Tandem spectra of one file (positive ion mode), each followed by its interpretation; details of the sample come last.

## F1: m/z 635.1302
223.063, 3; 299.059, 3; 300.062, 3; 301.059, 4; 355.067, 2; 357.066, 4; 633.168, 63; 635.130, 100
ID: Likely siloxane background ion. This scan alone may not settle the call. tR 7.3 min.

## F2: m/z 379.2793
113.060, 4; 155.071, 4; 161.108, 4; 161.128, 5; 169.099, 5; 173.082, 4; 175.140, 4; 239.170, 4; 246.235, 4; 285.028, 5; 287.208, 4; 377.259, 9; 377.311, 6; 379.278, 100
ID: Tentative composition C21H40NaO4+. This ion alone may not settle the call. tR 7.1 min.

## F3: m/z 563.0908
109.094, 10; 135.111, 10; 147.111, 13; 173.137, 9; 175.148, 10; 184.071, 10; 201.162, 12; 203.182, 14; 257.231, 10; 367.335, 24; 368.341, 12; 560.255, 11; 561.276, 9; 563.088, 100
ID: By mass alone: 173.137 C7H17N4O+, 147.111 C6H15N2O2+, 135.111 C5H15N2O2+. tR 6.2 min.

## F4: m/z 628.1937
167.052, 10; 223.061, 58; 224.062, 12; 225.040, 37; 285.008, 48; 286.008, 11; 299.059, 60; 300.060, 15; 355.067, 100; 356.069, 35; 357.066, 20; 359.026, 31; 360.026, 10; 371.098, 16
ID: Likely siloxane background ion. tR 8.1 min.

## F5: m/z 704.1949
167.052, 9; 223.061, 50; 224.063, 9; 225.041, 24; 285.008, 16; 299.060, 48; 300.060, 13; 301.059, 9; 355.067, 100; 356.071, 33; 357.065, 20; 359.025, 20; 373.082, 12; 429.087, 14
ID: Likely siloxane background ion. tR 7.9 min.

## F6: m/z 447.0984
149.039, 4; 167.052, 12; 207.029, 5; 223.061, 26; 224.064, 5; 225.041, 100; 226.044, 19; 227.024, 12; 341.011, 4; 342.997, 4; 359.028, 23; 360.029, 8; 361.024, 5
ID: Likely siloxane background ion. tR 6.3 min.

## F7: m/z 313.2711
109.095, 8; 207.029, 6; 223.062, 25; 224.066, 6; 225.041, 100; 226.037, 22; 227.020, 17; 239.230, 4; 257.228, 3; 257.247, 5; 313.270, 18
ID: Likely siloxane background ion. tR 7.0 min.

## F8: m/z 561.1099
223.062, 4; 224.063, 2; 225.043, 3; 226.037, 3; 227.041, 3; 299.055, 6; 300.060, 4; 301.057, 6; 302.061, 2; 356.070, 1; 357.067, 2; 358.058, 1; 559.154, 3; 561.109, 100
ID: Candidate ion formulas, none certain: C32H21N2O6S+ (score 0.10, explains 83%). tR 6.8 min.

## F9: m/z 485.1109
223.060, 4; 224.063, 3 (C10H10F3NNa+); 225.042, 8; 226.041, 5; 227.038, 9; 228.035, 2; 299.060, 6; 300.060, 4; 301.059, 12; 302.059, 4; 303.057, 1; 357.067, 1; 375.174, 1; 485.110, 100 (C23H21F3N2NaO3S+ precursor)
ID: Tentative composition C23H21F3N2NaO3S+. This ion alone may not settle the call. tR 7.1 min.

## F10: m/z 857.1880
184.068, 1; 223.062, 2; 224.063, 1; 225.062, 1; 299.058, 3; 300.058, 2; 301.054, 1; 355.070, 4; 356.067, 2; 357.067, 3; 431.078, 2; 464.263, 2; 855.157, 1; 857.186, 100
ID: Likely siloxane background ion. tR 8.6 min.

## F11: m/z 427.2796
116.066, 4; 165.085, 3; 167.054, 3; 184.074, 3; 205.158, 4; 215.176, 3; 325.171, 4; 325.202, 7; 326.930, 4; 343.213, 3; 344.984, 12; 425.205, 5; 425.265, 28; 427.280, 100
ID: Tentative composition C25H40NaO4+. This ion alone may not settle the call. tR 6.9 min.

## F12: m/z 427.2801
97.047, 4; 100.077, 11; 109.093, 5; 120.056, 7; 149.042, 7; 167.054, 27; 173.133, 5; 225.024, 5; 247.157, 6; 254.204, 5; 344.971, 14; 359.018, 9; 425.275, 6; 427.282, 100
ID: Tentative composition C25H40NaO4+. This ion alone may not settle the call. tR 7.1 min.

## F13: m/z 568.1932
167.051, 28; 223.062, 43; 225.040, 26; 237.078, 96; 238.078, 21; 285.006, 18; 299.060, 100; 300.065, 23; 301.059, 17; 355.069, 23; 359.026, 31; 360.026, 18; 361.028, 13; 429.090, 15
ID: Likely siloxane background ion. tR 8.3 min.

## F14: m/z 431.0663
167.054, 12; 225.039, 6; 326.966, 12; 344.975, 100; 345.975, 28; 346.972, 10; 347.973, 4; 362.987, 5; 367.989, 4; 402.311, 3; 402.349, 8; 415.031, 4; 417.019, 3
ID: Likely inorganic or metal-containing ion. tR 6.8 min.

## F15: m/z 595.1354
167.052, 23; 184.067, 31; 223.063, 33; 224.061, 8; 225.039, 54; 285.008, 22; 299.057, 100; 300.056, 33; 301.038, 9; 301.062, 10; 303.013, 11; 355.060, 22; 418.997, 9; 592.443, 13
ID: Likely siloxane background ion. This scan alone may not settle the call. tR 7.4 min.

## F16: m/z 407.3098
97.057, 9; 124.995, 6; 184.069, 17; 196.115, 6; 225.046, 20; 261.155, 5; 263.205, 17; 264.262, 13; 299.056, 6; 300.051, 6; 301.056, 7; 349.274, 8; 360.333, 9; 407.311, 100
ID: Tentative composition C23H44NaO4+. This ion alone may not settle the call. tR 7.7 min.

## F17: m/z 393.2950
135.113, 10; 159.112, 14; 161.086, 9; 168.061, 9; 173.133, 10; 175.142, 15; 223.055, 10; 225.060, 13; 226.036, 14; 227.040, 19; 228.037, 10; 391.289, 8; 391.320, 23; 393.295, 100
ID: Unknown. tR 7.5 min.

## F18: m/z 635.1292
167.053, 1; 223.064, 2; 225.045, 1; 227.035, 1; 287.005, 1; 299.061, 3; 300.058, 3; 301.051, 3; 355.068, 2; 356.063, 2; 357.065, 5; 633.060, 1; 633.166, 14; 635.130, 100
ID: Likely siloxane background ion. This scan alone may not settle the call. tR 7.4 min.

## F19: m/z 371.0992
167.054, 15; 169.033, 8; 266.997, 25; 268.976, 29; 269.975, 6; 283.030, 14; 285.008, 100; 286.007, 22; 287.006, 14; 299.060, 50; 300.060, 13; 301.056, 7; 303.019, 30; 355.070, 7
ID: Likely siloxane background ion. tR 8.1 min.

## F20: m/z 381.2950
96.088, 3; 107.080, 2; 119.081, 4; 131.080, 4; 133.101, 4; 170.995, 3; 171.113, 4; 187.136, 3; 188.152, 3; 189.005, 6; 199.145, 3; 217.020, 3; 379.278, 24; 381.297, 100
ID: Tentative composition C21H42NaO4+. This ion alone may not settle the call. tR 7.6 min.

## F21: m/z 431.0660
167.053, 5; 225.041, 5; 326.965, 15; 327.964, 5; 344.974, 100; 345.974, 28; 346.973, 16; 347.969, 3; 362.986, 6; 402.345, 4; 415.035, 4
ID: Likely inorganic or metal-containing ion. tR 6.8 min.

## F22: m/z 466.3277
98.979, 14; 167.051, 6; 184.073, 7 (C5H15NO4P+); 292.293, 5; 294.313, 100 (C20H40N+); 295.321, 19; 312.325, 30 (C20H42NO+); 344.975, 14; 359.015, 6; 375.326, 5; 392.276, 6; 463.302, 10; 464.292, 6; 466.332, 11
ID: C23H49NO6P+; most likely C23H48NO6P as [M+H]+. No structure assigned. Class: Glycerophospholipids. tR 6.5 min.

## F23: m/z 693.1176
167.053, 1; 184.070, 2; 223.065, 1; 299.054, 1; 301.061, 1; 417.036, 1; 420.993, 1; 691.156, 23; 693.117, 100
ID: Likely inorganic or metal-containing ion. This scan alone may not settle the call. tR 8.4 min.

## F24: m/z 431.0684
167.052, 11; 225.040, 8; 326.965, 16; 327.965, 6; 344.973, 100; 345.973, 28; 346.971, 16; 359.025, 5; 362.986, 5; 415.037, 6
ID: Likely inorganic or metal-containing ion. tR 7.8 min.

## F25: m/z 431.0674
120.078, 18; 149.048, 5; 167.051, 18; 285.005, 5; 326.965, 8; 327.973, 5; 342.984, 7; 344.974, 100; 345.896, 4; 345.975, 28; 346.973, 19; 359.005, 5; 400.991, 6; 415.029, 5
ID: Likely inorganic or metal-containing ion. tR 7.9 min.

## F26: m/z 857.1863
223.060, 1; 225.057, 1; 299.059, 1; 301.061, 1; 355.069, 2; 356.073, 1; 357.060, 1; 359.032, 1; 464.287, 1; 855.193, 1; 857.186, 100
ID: Likely siloxane background ion. This scan alone may not settle the call. tR 8.6 min.

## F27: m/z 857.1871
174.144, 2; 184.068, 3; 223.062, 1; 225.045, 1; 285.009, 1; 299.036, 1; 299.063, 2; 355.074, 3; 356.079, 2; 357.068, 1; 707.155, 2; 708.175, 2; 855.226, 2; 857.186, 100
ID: Likely siloxane background ion. This scan alone may not settle the call. tR 8.5 min.

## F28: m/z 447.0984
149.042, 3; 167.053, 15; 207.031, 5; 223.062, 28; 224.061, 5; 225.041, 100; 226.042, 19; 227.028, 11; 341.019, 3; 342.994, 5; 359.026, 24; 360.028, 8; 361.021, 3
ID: Likely siloxane background ion. tR 6.3 min.

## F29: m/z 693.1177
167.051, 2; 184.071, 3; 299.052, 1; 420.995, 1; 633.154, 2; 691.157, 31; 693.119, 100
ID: Likely inorganic or metal-containing ion. This scan alone may not settle the call. tR 8.5 min.

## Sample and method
Source given for the study: animalia
Acquired on: maXis
Preparation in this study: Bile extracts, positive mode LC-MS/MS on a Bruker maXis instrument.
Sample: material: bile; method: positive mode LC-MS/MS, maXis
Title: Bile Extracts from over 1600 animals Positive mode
